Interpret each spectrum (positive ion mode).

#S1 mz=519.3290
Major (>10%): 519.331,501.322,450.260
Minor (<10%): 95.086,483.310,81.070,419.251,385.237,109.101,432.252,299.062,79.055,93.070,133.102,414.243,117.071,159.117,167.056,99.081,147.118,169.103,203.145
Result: The ion is C28H48NaO7+. Eluted at 5.7 min.
Fragment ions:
- 79.055 C6H7+
- 81.070 C6H9+
- 93.070 C7H9+
- 95.086 C7H11+
- 99.081 C6H11O+
- 109.101 C8H13+
- 117.071 C9H9+
- 159.117 C12H15+
- 167.056 C5H11O6+
- 385.237 C22H34NaO4+ (loss of C6H14O3)
- 450.260 C23H39NaO7+•
- 519.331 C28H48NaO7+ (precursor)

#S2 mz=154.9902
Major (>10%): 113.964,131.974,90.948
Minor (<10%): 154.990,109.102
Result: Probably not a sample metabolite as such: iron adduct ion, FeC4H7N2O+. Eluted at 6.3 min.

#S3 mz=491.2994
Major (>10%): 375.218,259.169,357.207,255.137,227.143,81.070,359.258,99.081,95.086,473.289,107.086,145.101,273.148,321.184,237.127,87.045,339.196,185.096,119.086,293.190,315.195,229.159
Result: Neutral losses: C5H8O4 to 359.258. Fragments with one fitting formula: 145.101 C11H13+, 119.086 C9H11+, 107.086 C8H11+, 99.081 C6H11O+, 95.086 C7H11+, 87.045 C4H7O2+, 81.070 C6H9+. No confident formula. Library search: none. Eluted at 6.0 min.

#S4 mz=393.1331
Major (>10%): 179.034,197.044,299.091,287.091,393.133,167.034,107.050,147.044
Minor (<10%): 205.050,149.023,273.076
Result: [M+H]+ of C23H20O6; a weak lead is methylphelligrin A, COc1cc2c(c(O)c1Cc1ccccc1O)C(=O)CC(c1ccc(O)cc1)O2 or something close to it. Class: Diarylheptanoids. Eluted at 5.6 min.
Fragment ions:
- 107.050 C7H7O+
- 147.044 C9H7O2+
- 149.023 C8H5O3+
- 167.034 C8H7O4+
- 179.034 C9H7O4+
- 197.044 C9H9O5+ (loss of C14H12O)
- 205.050 C11H9O4+ (loss of C12H12O2)
- 273.076 C15H13O5+ (loss of C8H8O)
- 287.091 C16H15O5+ (loss of C7H6O)
- 299.091 C17H15O5+ (loss of C6H6O)
- 393.133 C23H21O6+ (precursor)
Candidates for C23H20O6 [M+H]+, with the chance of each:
- COc1cc(O)c(Cc2ccccc2O)c(O)c1C(=O)C=Cc1ccc(O)cc1 (17%)
- methylphelligrin A, COc1cc2c(c(O)c1Cc1ccccc1O)C(=O)CC(c1ccc(O)cc1)O2 (14%)
- Methylphelligrin B, COc1cc(O)c2c(c1Cc1ccccc1O)OC(c1ccc(O)cc1)CC2=O (11%)
- COc1cc(O)c(Cc2ccccc2O)c2c1C(=O)CC(c1ccc(O)cc1)O2 (in silico) (10%)
- not listed (48%)

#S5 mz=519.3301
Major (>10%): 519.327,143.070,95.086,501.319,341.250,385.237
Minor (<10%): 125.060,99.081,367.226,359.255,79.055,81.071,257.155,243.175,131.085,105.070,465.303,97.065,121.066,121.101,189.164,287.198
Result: Fragments with one fitting formula: 143.070 C7H11O3+, 125.060 C7H9O2+, 105.070 C8H9+, 97.065 C6H9O+, 95.086 C7H11+, 81.071 C6H9+. No confident formula. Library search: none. Eluted at 6.7 min.

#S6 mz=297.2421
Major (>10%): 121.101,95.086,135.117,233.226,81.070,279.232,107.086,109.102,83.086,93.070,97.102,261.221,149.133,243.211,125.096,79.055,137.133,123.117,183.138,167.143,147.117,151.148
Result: The ion is C18H33O3+. Eluted at 6.7 min.
Fragment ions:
- 79.055 C6H7+
- 81.070 C6H9+
- 83.086 C6H11+
- 93.070 C7H9+
- 95.086 C7H11+
- 97.102 C7H13+
- 107.086 C8H11+ (loss of C10H22O3)
- 109.102 C8H13+ (loss of C10H20O3)
- 123.117 C9H15+ (loss of C9H18O3)
- 125.096 C8H13O+ (loss of C10H20O2)
- 137.133 C10H17+ (loss of C8H16O3)
- 149.133 C11H17+ (loss of C7H16O3)
- 151.148 C11H19+ (loss of C7H14O3)
- 167.143 C11H19O+ (loss of C7H14O2)
- 183.138 C11H19O2+ (loss of C7H14O)
- 233.226 C17H29+ (loss of CH2O2 + H2O)
- 243.211 C18H27+ (loss of 3 H2O)
- 261.221 C18H29O+ (loss of 2 H2O)
- 279.232 C18H31O2+ (loss of H2O)

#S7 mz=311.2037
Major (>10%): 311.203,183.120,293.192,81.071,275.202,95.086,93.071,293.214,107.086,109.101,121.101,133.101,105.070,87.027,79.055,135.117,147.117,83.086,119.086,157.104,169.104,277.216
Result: Neutral losses: H2S to 277.216. Fragments with one fitting formula: 119.086 C9H11+, 109.101 C8H13+, 107.086 C8H11+, 105.070 C8H9+, 95.086 C7H11+, 93.071 C7H9+, 79.055 C6H7+. No confident formula. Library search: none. Eluted at 5.6 min.

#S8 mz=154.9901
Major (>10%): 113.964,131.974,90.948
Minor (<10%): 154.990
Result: Reads as inorganic or metal-containing ion. Eluted at 6.9 min.

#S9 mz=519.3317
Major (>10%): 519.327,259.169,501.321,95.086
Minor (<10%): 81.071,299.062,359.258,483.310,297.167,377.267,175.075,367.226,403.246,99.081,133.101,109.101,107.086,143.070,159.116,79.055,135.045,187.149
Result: Fragments with one fitting formula: 143.070 C7H11O3+, 109.101 C8H13+, 107.086 C8H11+, 99.081 C6H11O+, 95.086 C7H11+, 81.071 C6H9+, 79.055 C6H7+. No confident formula. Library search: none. Eluted at 6.3 min.

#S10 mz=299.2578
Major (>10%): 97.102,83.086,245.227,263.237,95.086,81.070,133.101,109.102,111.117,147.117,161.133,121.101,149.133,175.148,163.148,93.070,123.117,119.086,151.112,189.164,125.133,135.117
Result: Likely formula C18H34O3 ([M+H]+, ion C18H35O3+). Eluted at 6.4 min.
Fragment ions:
- 81.070 C6H9+
- 83.086 C6H11+
- 93.070 C7H9+
- 95.086 C7H11+
- 97.102 C7H13+
- 109.102 C8H13+ (loss of C10H22O3)
- 111.117 C8H15+ (loss of C10H20O3)
- 119.086 C9H11+ (loss of C9H24O3)
- 123.117 C9H15+ (loss of C9H20O3)
- 125.133 C9H17+ (loss of C9H18O3)
- 149.133 C11H17+ (loss of C7H18O3)
- 151.112 C10H15O+ (loss of C8H20O2)
- 161.133 C12H17+ (loss of C6H18O3)
- 163.148 C12H19+ (loss of C6H16O3)
- 245.227 C18H29+ (loss of 3 H2O)
- 263.237 C18H31O+ (loss of 2 H2O)
Candidates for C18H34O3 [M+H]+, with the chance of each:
- FA 18:1+1O, CCCCCCCCC1OC1CCCCCCCC(=O)O (24%)
- 10-Oxooctadecanoic acid, CCCCCCCCC(=O)CCCCCCCCC(=O)O (5%)
- 12-Oxooctadecanoic acid, CCCCCCC(=O)CCCCCCCCCCC(=O)O (4%)
- not listed (67%)

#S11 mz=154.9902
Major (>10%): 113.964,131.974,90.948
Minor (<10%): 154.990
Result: Reads as inorganic or metal-containing ion. Eluted at 6.8 min.

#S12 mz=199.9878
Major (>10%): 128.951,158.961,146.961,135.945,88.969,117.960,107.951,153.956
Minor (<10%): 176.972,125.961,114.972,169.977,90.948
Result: Reads as inorganic or metal-containing ion. Eluted at 5.7 min.

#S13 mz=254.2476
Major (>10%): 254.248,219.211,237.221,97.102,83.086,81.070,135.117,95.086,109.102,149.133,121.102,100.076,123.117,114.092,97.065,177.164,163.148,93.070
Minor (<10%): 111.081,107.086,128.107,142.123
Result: Likely formula C16H31NO ([M+H]+, ion C16H32NO+). Class: Fatty Acyls. Eluted at 6.8 min.
Fragment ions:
- 81.070 C6H9+ (loss of C10H23NO)
- 83.086 C6H11+ (loss of C10H21NO)
- 93.070 C7H9+ (loss of C9H23NO)
- 95.086 C7H11+ (loss of C9H21NO)
- 97.065 C6H9O+ (loss of C10H23N)
- 97.102 C7H13+ (loss of C9H19NO)
- 100.076 C5H10NO+ (loss of C11H22)
- 107.086 C8H11+ (loss of C8H21NO)
- 109.102 C8H13+ (loss of C8H19NO)
- 111.081 C7H11O+ (loss of C9H21N)
- 114.092 C6H12NO+ (loss of C10H20)
- 123.117 C9H15+ (loss of C7H17NO)
- 128.107 C7H14NO+ (loss of C9H18)
- 142.123 C8H16NO+ (loss of C8H16)
- 177.164 C13H21+ (loss of C3H11NO)
- 219.211 C16H27+ (loss of H2O + NH3)
- 237.221 C16H29O+ (loss of NH3)
- 254.248 C16H32NO+ (precursor)

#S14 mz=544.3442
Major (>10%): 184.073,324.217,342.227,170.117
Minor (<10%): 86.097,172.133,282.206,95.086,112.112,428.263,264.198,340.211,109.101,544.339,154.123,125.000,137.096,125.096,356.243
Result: Fragments with one fitting formula: 172.133 C9H18NO2+, 112.112 C7H14N+, 95.086 C7H11+, 86.097 C5H12N+. No confident formula. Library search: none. Eluted at 5.8 min.

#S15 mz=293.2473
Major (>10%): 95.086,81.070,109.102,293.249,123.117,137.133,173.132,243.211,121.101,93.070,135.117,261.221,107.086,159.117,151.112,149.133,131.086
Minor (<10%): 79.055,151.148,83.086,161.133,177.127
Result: A weak lead: FA 18:3 methyl ester, C19H32O2, [M+H]+. Eluted at 7.0 min.
Fragment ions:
- 79.055 C6H7+
- 81.070 C6H9+
- 83.086 C6H11+
- 93.070 C7H9+
- 95.086 C7H11+ (loss of C12H22O2)
- 107.086 C8H11+ (loss of C11H22O2)
- 109.102 C8H13+ (loss of C11H20O2)
- 123.117 C9H15+ (loss of C10H18O2)
- 131.086 C10H11+ (loss of C9H22O2)
- 137.133 C10H17+ (loss of C9H16O2)
- 149.133 C11H17+ (loss of C8H16O2)
- 151.112 C10H15O+ (loss of C9H18O)
- 151.148 C11H19+ (loss of C8H14O2)
- 159.117 C12H15+ (loss of C7H18O2)
- 161.133 C12H17+ (loss of C7H16O2)
- 177.127 C12H17O+ (loss of C7H16O)
- 243.211 C18H27+ (loss of CH6O2)
- 261.221 C18H29O+ (loss of CH4O)
- 293.249 C19H33O2+ (precursor)

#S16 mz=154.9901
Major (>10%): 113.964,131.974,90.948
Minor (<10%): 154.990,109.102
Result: Reads as inorganic or metal-containing ion. Eluted at 6.5 min.

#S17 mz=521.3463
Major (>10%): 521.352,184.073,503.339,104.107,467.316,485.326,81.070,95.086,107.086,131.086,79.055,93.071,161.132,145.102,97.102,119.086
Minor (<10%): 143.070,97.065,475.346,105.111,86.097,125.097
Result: Neutral losses: 2 H2O to 485.326, 3 H2O to 467.316. Fragments with one fitting formula: 161.132 C12H17+, 145.102 C11H13+, 143.070 C7H11O3+, 131.086 C10H11+, 125.097 C8H13O+, 119.086 C9H11+, 104.107 C5H14NO+, 97.065 C6H9O+, 95.086 C7H11+, 86.097 C5H12N+, 81.070 C6H9+. No confident formula. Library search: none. Eluted at 5.9 min.

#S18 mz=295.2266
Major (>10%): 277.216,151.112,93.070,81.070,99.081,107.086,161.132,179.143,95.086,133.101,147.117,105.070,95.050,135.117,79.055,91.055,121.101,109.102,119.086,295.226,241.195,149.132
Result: Likely formula C18H30O3 ([M+H]+, ion C18H31O3+). Class: Fatty Acyls. Eluted at 6.4 min.
Fragment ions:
- 79.055 C6H7+
- 81.070 C6H9+
- 91.055 C7H7+
- 93.070 C7H9+
- 95.050 C6H7O+
- 95.086 C7H11+
- 99.081 C6H11O+ (loss of C12H20O2)
- 105.070 C8H9+ (loss of C10H22O3)
- 107.086 C8H11+ (loss of C10H20O3)
- 109.102 C8H13+ (loss of C10H18O3)
- 119.086 C9H11+ (loss of C9H20O3)
- 149.132 C11H17+ (loss of C7H14O3)
- 151.112 C10H15O+ (loss of C8H16O2)
- 161.132 C12H17+ (loss of C6H14O3)
- 179.143 C12H19O+ (loss of C6H12O2)
- 241.195 C18H25+ (loss of 3 H2O)
- 277.216 C18H29O2+ (loss of H2O)
- 295.226 C18H31O3+ (precursor)

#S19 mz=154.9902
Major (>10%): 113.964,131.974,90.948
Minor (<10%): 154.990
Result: Reads as inorganic or metal-containing ion. Eluted at 6.7 min.

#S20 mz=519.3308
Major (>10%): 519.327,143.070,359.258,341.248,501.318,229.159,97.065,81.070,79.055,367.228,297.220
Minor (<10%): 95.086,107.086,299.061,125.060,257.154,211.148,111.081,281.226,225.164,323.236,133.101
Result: Fragments with one fitting formula: 143.070 C7H11O3+, 125.060 C7H9O2+, 111.081 C7H11O+, 107.086 C8H11+, 97.065 C6H9O+, 95.086 C7H11+, 81.070 C6H9+, 79.055 C6H7+. No confident formula. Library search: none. Eluted at 6.4 min.

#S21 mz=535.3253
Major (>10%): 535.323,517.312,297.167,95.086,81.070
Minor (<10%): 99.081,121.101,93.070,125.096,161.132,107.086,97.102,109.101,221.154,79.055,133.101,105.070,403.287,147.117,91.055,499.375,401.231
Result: Fragments with one fitting formula: 161.132 C12H17+, 125.096 C8H13O+, 109.101 C8H13+, 107.086 C8H11+, 105.070 C8H9+, 99.081 C6H11O+, 97.102 C7H13+, 95.086 C7H11+, 93.070 C7H9+, 91.055 C7H7+, 81.070 C6H9+, 79.055 C6H7+. No confident formula. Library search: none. Eluted at 5.9 min.

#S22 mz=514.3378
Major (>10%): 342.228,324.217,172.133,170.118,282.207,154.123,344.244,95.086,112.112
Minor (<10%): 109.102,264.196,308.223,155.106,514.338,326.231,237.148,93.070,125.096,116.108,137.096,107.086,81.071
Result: Ranked ion formulas (unconfirmed): C27H48NO8+ (score 0.87, explains 93%). If right, neutral C27H47NO8, [M+H]+. Under C27H48NO8+: peaks explained: 344.244 C18H34NO5+, 342.228 C18H32NO5+, 324.217 C18H30NO4+, 308.223 C18H30NO3+, 282.207 C16H28NO3+, 264.196 C16H26NO2+, 237.148 C14H21O3+, 172.133 C9H18NO2+, 170.118 C9H16NO2+, 155.106 C9H15O2+, 154.123 C9H16NO+, 137.096 C9H13O+, 125.096 C8H13O+, 116.108 C6H14NO+, 112.112 C7H14N+, 109.102 C8H13+, 107.086 C8H11+, 95.086 C7H11+, 93.070 C7H9+, 81.071 C6H9+. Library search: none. Eluted at 5.6 min.

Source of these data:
Sample origin: Mus musculus
Instrument: Q Exactive
Preparation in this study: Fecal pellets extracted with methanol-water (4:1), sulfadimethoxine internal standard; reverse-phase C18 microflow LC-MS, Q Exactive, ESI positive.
Run details: treatment: iron-supplemented diet (0.6% Fe); material: feces; time: day 33; method: C18 reverse phase, ESI positive, Q Exactive, microflow; extract: methanol-water (4:1); health: healthy
Data set: 09182020 Mouse diet study microflow
